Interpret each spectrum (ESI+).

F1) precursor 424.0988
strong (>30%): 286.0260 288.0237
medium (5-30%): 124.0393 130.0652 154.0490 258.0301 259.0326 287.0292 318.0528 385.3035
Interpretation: Fragments with one fitting formula: 130.0652 C9H8N+. Formula candidates: C18H22N3O5S2+, score 0.22. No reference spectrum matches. Retention 415 s.

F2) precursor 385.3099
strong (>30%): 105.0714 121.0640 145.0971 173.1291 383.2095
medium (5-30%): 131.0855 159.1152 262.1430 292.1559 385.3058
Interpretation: Tentative composition C26H41O2+. Some main peaks are unassigned, so the spectrum may be mixed. Retention 416 s.

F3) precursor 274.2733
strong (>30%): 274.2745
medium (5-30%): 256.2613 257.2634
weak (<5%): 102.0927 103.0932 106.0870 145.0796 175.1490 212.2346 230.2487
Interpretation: Ion C16H36NO2+, likely [M+H]+ of C16H35NO2; structure open. Estimated probability 0.77. Retention 420 s.
Candidates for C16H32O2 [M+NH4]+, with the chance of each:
- Palmitic acid, CCCCCCCCCCCCCCCC(=O)O, p=0.10
- none of these, p=0.90
Assigned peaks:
- 106.0870 = C4H12NO2+
- 230.2487 = C14H32NO+ (loss of C2H4O)
- 256.2613 = C16H34NO+ (loss of H2O)
- 274.2745 = C16H36NO2+ (precursor)

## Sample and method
Organisms in the study include: Homo sapiens, Rattus norvegicus
Mass spectrometer: maXis
Preparation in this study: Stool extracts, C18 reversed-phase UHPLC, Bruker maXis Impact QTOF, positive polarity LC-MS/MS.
Material: stool
Method: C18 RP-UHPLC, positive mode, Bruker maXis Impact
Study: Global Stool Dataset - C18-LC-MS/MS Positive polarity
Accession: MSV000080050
